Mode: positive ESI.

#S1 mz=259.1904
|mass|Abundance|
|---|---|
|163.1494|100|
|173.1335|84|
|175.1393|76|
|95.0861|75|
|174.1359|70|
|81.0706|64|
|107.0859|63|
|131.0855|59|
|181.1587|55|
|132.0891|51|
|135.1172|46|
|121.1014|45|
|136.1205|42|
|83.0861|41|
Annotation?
Fragments with one fitting formula: 174.1359 C6H16N5O+, 95.0861 C7H11+, 83.0861 C6H11+, 81.0706 C6H9+. tR 10.7 min.

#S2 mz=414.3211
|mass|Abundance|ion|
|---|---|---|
|271.1539|100|C14H23O5+|
|121.0650|75|C8H9O+|
|89.0602|51||
|165.0910|48|C10H13O2+|
|133.0860|26||
|347.2580|20||
|85.1018|20|C6H13+|
|93.0703|12|C7H9+|
|209.1174|12|C12H17O3+|
|397.2950|11|C23H41O5+ (NH3 lost)|
|109.0651|10|C7H9O+|
|291.2318|8||
|95.0496|7|C6H7O+|
|147.0804|7|C10H11O+|
What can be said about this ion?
Ion C23H44NO5+, likely [M+NH4]+ of C23H40O5; structure open. Confidence 0.98. tR 10.7 min.
Candidates for C23H40O5 [M+NH4]+, with the chance of each: 0.30 CCCCCCC(C)(C)c1ccc(OCCOCCOCCOCCO)cc1 | 0.70 not listed

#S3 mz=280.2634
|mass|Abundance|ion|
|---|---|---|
|81.0705|100|C6H9+|
|95.0860|100|C7H11+|
|150.0268|86||
|149.0234|84||
|109.1015|66|C8H13+|
|245.2264|49|C18H29+ (H2O + NH3 lost)|
|83.0861|44|C6H11+|
|263.2368|42|C18H31O+ (NH3 lost)|
|97.1016|37|C7H13+|
|133.1013|35||
|280.2628|29|C18H34NO+ precursor|
|123.1171|29|C9H15+|
|93.0704|26|C7H9+|
|119.0857|26|C9H11+|
What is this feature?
A weak lead: FA 18:2 amide, C18H33NO, [M+H]+. Confidence 0.51. tR 10.6 min.

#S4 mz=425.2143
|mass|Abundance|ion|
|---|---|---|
|425.2144|100|C20H34NaO8+ precursor|
|89.0603|92|C4H9O2+|
|133.0861|56||
|239.1483|33||
|240.1525|31|C17H20O+•|
|365.1939|27|C18H30NaO6+ (C2H4O2 lost)|
|81.0705|23|C6H9+|
|95.0860|23|C7H11+|
|109.1015|21|C8H13+|
|134.0893|19||
|121.1014|18||
|90.0637|17||
|107.0860|16|C8H11+|
|119.0858|15|C9H11+|
Best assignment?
Ion C20H34NaO8+, likely [M+Na]+ of C20H34O8; structure open. A better scan would help confirm this. Confidence 0.81. tR 10.8 min.

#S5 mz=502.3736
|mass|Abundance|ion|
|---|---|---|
|89.0602|100||
|133.0860|70||
|121.0650|58|C8H9O+|
|359.2064|45||
|165.0910|42|C10H13O2+|
|291.2317|37||
|485.3469|27||
|247.2055|26|C17H27O+|
|85.1018|20|C6H13+|
|177.1123|16||
|209.1173|16|C12H17O3+|
|147.0805|14|C10H11O+|
|149.0962|9|C10H13O+|
|93.0703|8|C7H9+|
Identity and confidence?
[M+NH4]+ of C27H48O7; a weak lead is CCCCCCCCCc1ccc(OCCOCCOCCOCCOCCOCCO)cc1 or something close to it. Likely class: Benzene and substituted derivatives. Confidence 0.51. tR 10.7 min.
Candidates for C27H48O7 [M+NH4]+, with the chance of each: 0.21 CCCCCCC(C)(C)c1ccc(OCCOCCOCCOCCOCCOCCO)cc1 | 0.14 CCCCCCCCCc1ccc(OCCOCCOCCOCCOCCOCCO)cc1 | 0.65 not listed

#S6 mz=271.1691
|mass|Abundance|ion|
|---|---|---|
|257.2111|100||
|271.1695|91|C18H23O2+ precursor|
|95.0860|52|C7H11+|
|109.1015|46|C8H13+|
|203.1794|44||
|81.0705|43|C6H9+|
|149.0598|41|C9H9O2+|
|97.1016|41|C7H13+|
|123.1170|32|C9H15+|
|99.0809|27|C6H11O+|
|83.0861|27|C6H11+|
|121.1014|22||
|133.1013|22||
|221.1900|21||
What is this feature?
Ion formula probably C18H23O2+. Confidence 0.89. tR 10.7 min.

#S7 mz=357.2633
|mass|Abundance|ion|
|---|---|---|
|95.0861|100|C7H11+|
|293.2115|98|C18H29O3+ (C2H8O2 lost)|
|109.1015|75|C8H13+|
|81.0705|66|C6H9+|
|311.2220|46|C18H31O4+ (C2H6O lost)|
|121.1015|45||
|107.0860|37|C8H11+|
|322.2811|36||
|135.1172|35|C10H15+|
|275.2012|32|C18H27O2+ (C2H10O3 lost)|
|93.0704|31|C7H9+|
|119.0857|31|C9H11+|
|97.1017|29|C7H13+|
|115.0393|29|C5H7O3+|
Best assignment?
Ion C20H37O5+, likely [M+H]+ of C20H36O5; structure open. Confidence 0.84. tR 10.8 min.

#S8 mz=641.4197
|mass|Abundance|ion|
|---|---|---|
|221.1549|100|C14H21O2+|
|157.1013|94|C12H13+|
|549.3573|94||
|203.1432|93|C14H19O+|
|121.1014|91||
|641.4233|90|C42H57O5+ precursor|
|165.0911|85|C10H13O2+|
|149.0962|77|C10H13O+|
|145.1013|76||
|119.0858|74|C9H11+|
|107.0859|72|C8H11+|
|215.1429|71|C15H19O+|
|171.1168|70|C13H15+|
|159.1170|68|C12H15+|
Best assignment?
Composition C42H57O5+; not identified further. Likely class: Prenol lipids. Confidence 0.95. tR 10.4 min.
Candidates for C42H58O6 [M+H-H2O]+, with the chance of each: 0.23 Fucoxanthin, CC(=O)OC1CC(C)(C)C(=C=CC(C)=CC=CC(C)=CC=CC=C(C)C=CC=C(C)C(=O)CC23OC2(C)CC(O)CC3(C)C)C(C)(O)C1 | 0.77 not listed

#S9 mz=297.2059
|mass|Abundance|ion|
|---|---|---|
|279.2318|100||
|95.0860|38|C7H11+|
|121.1014|33||
|81.0705|29|C6H9+|
|261.2213|27||
|135.1169|24|C10H15+|
|109.1015|24|C8H13+|
|107.0859|17|C8H11+|
|93.0704|16|C7H9+|
|97.0653|15|C6H9O+|
|147.1169|13|C11H15+|
|161.1326|13|C12H17+|
|83.0861|11|C6H11+|
|133.1013|11||
What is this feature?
Composition C17H29O4+; not identified further. Confidence 0.96. tR 10.5 min.

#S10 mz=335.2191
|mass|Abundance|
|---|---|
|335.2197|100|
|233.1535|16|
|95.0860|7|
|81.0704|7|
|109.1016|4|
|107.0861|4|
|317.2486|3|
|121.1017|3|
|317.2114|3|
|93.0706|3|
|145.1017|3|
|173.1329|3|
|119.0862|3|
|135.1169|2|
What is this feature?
Fragments with one fitting formula: 135.1169 C10H15+, 119.0862 C9H11+, 109.1016 C8H13+, 107.0861 C8H11+, 95.0860 C7H11+, 93.0706 C7H9+, 81.0704 C6H9+. tR 10.6 min.

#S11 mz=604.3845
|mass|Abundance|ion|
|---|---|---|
|177.1275|100|C12H17O+|
|263.1642|60|C16H23O3+|
|207.1016|56|C12H15O3+|
|87.0446|35|C4H7O2+|
|121.0650|17|C8H9O+|
|163.0754|11|C10H11O2+|
|219.1380|8|C14H19O2+|
What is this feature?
Likely Cc1cc(CCC(=O)OCCOCCOCCOC(=O)CCc2cc(C)c(O)c(C(C)(C)C)c2)cc(C(C)(C)C)c1O (C34H50O8, [M+NH4]+). Likely class: Benzene and substituted derivatives. Confidence 0.85. tR 10.6 min.
Candidates for C34H50O8 [M+NH4]+, with the chance of each: 0.85 Cc1cc(CCC(=O)OCCOCCOCCOC(=O)CCc2cc(C)c(O)c(C(C)(C)C)c2)cc(C(C)(C)C)c1O | 0.15 not listed

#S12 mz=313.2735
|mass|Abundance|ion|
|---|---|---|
|313.2737|100|C19H37O3+ precursor|
|263.2006|80||
|95.0860|46|C7H11+|
|81.0705|37|C6H9+|
|109.1015|28|C8H13+|
|85.1018|22|C6H13+|
|83.0862|22|C6H11+|
|267.2320|22|C17H31O2+ (C2H6O lost)|
|91.0548|20|C7H7+|
|235.2056|19|C16H27O+ (C3H10O2 lost)|
|299.2217|17||
|123.1171|16|C9H15+|
|121.1014|14||
|97.1017|14|C7H13+|
Best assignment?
Composition C19H37O3+; not identified further. Confidence 1.00. tR 10.6 min.

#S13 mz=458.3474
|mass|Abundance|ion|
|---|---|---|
|315.1801|100||
|121.0650|89|C8H9O+|
|89.0602|88||
|133.0860|68||
|165.0910|58|C10H13O2+|
|209.1172|24|C12H17O3+|
|85.1017|24|C6H13+|
|291.2317|23||
|441.3210|22||
|247.2055|20|C17H27O+|
|147.0804|12|C10H11O+|
|93.0703|11|C7H9+|
|177.1124|10||
|227.1275|6|C12H19O4+|
Annotation?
Composition C25H48NO6+; not identified further. Confidence 1.00. tR 10.7 min.

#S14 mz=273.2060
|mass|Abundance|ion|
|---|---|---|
|259.1903|100|C14H27O4+ (CH2 lost)|
|163.1481|90|C12H19+|
|181.1587|52|C12H21O+ (C3H8O3 lost)|
|173.1325|44|C13H17+|
|81.0705|36|C6H9+|
|107.0859|34|C8H11+|
|95.0860|31|C7H11+|
|121.1014|25||
|83.0861|22|C6H11+|
|97.1016|20|C7H13+|
|93.0704|15|C7H9+|
|191.1430|13|C13H19O+ (C2H10O3 lost)|
|97.0652|13|C6H9O+|
|131.0856|12|C10H11+|
What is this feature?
Ion C15H29O4+, likely [M+H]+ of C15H28O4; structure open. Likely class: Fatty Acyls. Confidence 0.99. tR 10.6 min.
Candidates for C15H28O4 [M+H]+, with the chance of each: 0.15 Dimethyl brassylate, COC(=O)CCCCCCCCCCCC(=O)OC | 0.85 not listed

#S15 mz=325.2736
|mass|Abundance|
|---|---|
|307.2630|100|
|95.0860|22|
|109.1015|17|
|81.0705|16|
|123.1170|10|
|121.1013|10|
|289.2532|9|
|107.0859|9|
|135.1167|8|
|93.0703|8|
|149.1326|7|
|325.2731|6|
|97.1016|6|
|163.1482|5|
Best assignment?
Composition C20H37O3+; not identified further. tR 10.8 min.

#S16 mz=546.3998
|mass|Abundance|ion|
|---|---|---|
|89.0602|100||
|133.0860|70||
|121.0650|39|C8H9O+|
|291.2317|36||
|247.2055|25|C17H27O+|
|165.0910|25|C10H13O2+|
|85.1018|21|C6H13+|
|529.3738|18|C29H53O8+ (NH3 lost)|
|403.2325|17||
|177.1123|17||
|147.0804|12|C10H11O+|
|209.1172|11|C12H17O3+|
|87.0446|11|C4H7O2+|
|335.2578|9||
What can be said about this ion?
[M+NH4]+ of C29H52O8; a weak lead is CCCCCCCCCc1ccc(OCCOCCOCCOCCOCCOCCOCCO)cc1 or something close to it. Likely class: Benzene and substituted derivatives. Confidence 0.52. tR 10.7 min.
Candidates for C29H52O8 [M+NH4]+, with the chance of each: 0.22 CCCCCCCCCc1ccc(OCCOCCOCCOCCOCCOCCOCCO)cc1 | 0.18 CCCCCCC(C)(C)c1ccc(OCCOCCOCCOCCOCCOCCOCCO)cc1 | 0.60 not listed

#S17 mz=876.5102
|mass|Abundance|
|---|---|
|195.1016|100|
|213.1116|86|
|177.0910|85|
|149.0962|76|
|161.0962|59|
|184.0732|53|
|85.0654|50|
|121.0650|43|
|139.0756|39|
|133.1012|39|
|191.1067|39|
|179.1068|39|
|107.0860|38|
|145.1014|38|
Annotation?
Fragments with one fitting formula: 161.0962 C11H13O+, 149.0962 C10H13O+, 121.0650 C8H9O+, 107.0860 C8H11+, 85.0654 C5H9O+. tR 10.6 min.

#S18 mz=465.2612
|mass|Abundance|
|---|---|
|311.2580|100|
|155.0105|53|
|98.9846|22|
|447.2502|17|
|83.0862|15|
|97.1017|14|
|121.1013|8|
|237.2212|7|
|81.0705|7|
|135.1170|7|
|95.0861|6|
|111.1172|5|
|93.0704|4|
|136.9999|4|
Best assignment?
Ion formula probably C22H42O8P+. tR 10.5 min.

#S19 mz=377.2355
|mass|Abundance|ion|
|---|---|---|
|171.1168|100|C13H15+|
|281.1901|72||
|85.0653|41|C5H9O+|
|109.1015|34|C8H13+|
|297.2399|31||
|95.0497|25|C6H7O+|
|119.0858|23|C9H11+|
|157.1012|23|C12H13+|
|81.0705|20|C6H9+|
|143.0859|19|C11H11+|
|95.0861|19|C7H11+|
|173.1325|19|C13H17+|
|207.0940|19||
|156.0934|17|C12H12+•|
What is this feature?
Ion C19H37O5S+, likely [M+H]+ of C19H36O5S; structure open. A better scan would help confirm this. Confidence 0.86. tR 10.8 min.

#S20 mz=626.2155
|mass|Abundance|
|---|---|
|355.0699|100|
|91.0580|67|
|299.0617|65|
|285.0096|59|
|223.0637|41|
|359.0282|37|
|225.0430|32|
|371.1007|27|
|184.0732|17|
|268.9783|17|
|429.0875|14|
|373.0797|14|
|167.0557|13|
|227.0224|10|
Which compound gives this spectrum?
Likely siloxane background ion. Confidence 0.95. tR 10.8 min.

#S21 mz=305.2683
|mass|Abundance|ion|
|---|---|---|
|89.0603|100||
|151.0966|34|C6H15O4+|
|133.0860|20||
|85.1018|19|C6H13+|
|273.1850|11||
|107.0861|10|C8H11+|
|97.1017|10|C7H13+|
|125.0963|9|C8H13O+|
|81.0705|9|C6H9+|
|95.0861|9|C7H11+|
|119.0856|8|C9H11+|
|145.1013|8||
|131.0858|7||
|109.1015|6|C8H13+|
What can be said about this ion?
[M+H]+ of C17H36O4; a weak lead is 2-[2-(2-undecoxyethoxy)ethoxy]ethanol, CCCCCCCCCCCOCCOCCOCCO or something close to it. Likely class: Organooxygen compounds. Confidence 0.66. tR 10.7 min.
Candidates for C17H36O4 [M+H]+, with the chance of each: 0.66 2-[2-(2-undecoxyethoxy)ethoxy]ethanol, CCCCCCCCCCCOCCOCCOCCO | 0.03 2-[2-[2-(8-methyldecoxy)ethoxy]ethoxy]ethanol, CCC(C)CCCCCCCOCCOCCOCCO | 0.31 not listed

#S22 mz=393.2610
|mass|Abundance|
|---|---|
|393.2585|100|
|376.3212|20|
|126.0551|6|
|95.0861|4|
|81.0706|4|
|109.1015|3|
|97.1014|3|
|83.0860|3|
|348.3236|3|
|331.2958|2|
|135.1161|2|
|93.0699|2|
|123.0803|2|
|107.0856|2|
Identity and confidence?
Fragments with one fitting formula: 126.0551 C6H8NO2+, 123.0803 C8H11O+, 109.1015 C8H13+, 107.0856 C8H11+, 97.1014 C7H13+, 95.0861 C7H11+, 93.0699 C7H9+, 83.0860 C6H11+, 81.0706 C6H9+. tR 10.8 min.

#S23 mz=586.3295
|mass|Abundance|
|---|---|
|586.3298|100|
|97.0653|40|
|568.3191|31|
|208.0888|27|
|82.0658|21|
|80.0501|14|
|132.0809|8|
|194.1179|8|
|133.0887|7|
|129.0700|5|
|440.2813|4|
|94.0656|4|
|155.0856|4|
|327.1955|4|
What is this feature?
Fragments with one fitting formula: 155.0856 C12H11+, 132.0809 C9H10N+, 129.0700 C10H9+, 97.0653 C6H9O+, 94.0656 C6H8N+, 82.0658 C5H8N+, 80.0501 C5H6N+. tR 10.6 min.

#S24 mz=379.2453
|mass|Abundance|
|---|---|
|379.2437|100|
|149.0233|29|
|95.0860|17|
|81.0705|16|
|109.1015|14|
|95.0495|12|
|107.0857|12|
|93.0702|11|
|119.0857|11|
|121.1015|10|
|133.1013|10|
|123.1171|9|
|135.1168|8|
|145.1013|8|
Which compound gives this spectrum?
Fragments with one fitting formula: 149.0233 C8H5O3+, 135.1168 C10H15+, 123.1171 C9H15+, 119.0857 C9H11+, 109.1015 C8H13+, 107.0857 C8H11+, 95.0860 C7H11+, 95.0495 C6H7O+, 93.0702 C7H9+, 81.0705 C6H9+. Possible markers: 149.0233 (phthalate). Ranked ion formulas (unconfirmed): C20H36NaO5+ (score 0.12, explains 96%). tR 10.7 min.

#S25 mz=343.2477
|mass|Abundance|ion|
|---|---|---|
|95.0860|100|C7H11+|
|81.0705|74|C6H9+|
|308.2663|61||
|109.1015|55|C8H13+|
|121.1016|45||
|83.0862|42|C6H11+|
|135.1168|40|C10H15+|
|93.0705|39|C7H9+|
|123.1172|36|C9H15+|
|293.2480|35||
|107.0858|33|C8H11+|
|133.1015|29||
|141.0544|29|C7H9O3+|
|297.2035|28||
What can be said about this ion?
Ion C19H35O5+, likely [M+H]+ of C19H34O5; structure open. Confidence 0.83. tR 10.7 min.

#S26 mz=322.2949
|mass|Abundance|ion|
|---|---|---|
|89.0602|100||
|151.0965|83|C6H15O4+|
|133.0860|29||
|305.2686|20|C17H37O4+ (NH3 lost)|
|85.1018|17|C6H13+|
|193.1436|7|C9H21O4+|
|107.0706|6|C4H11O3+|
Identity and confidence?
[M+NH4]+ of C17H36O4; a weak lead is 2-[2-(2-undecoxyethoxy)ethoxy]ethanol, CCCCCCCCCCCOCCOCCOCCO or something close to it. Likely class: Organooxygen compounds. Confidence 0.69. tR 10.7 min.
Candidates for C17H36O4 [M+NH4]+, with the chance of each: 0.69 2-[2-(2-undecoxyethoxy)ethoxy]ethanol, CCCCCCCCCCCOCCOCCOCCO | 0.07 2-[2-[2-(9-methyldecoxy)ethoxy]ethoxy]ethanol, CC(C)CCCCCCCCOCCOCCOCCO | 0.24 not listed

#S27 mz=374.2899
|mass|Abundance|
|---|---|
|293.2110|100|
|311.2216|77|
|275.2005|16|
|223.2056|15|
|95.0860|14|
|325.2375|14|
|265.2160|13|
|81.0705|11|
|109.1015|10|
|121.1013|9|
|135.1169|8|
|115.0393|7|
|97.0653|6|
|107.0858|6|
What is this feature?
Ion C20H40NO5+, likely [M+NH4]+ of C20H36O5; structure open. tR 10.8 min.

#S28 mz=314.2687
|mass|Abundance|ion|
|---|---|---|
|264.2039|100||
|279.2318|71|C18H31O2+ (H2O + NH3 lost)|
|236.2090|21||
|297.2423|15||
|95.0860|13|C7H11+|
|261.2212|13|C18H29O+ (2 H2O + NH3 lost)|
|121.1014|13||
|135.1169|12|C10H15+|
|109.1015|11|C8H13+|
|81.0705|11|C6H9+|
|127.1119|9|C8H15O+|
|107.0859|8|C8H11+|
|218.1985|8||
|119.0857|8|C9H11+|
What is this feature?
Ion C18H36NO3+, likely [M+NH4]+ of C18H32O3; structure open. Confidence 0.99. tR 10.5 min.

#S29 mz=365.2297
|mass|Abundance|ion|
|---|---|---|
|365.2291|100|C19H34NaO5+ precursor|
|333.2423|12||
|95.0860|11|C7H11+|
|81.0706|9|C6H9+|
|121.1014|8||
|109.1014|8|C8H13+|
|135.1165|7|C10H15+|
|133.1013|6||
|119.0860|6|C9H11+|
|107.0863|6|C8H11+|
|93.0703|5|C7H9+|
|305.2475|5||
|105.0705|5|C8H9+|
|83.0860|4|C6H11+|
What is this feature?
Ion C19H34NaO5+, likely [M+Na]+ of C19H34O5; structure open. Another ion of the same compound would help confirm this. Confidence 0.91. tR 10.7 min.

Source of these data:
Source given for the study: environmental samples
MS platform: Q Exactive
Preparation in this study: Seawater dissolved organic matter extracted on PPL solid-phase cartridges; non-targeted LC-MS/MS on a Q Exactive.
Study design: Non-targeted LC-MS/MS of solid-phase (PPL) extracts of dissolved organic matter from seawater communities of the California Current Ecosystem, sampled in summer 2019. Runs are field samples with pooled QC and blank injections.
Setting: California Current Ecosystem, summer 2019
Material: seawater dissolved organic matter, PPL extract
Extract: PPL solid-phase extraction
Study: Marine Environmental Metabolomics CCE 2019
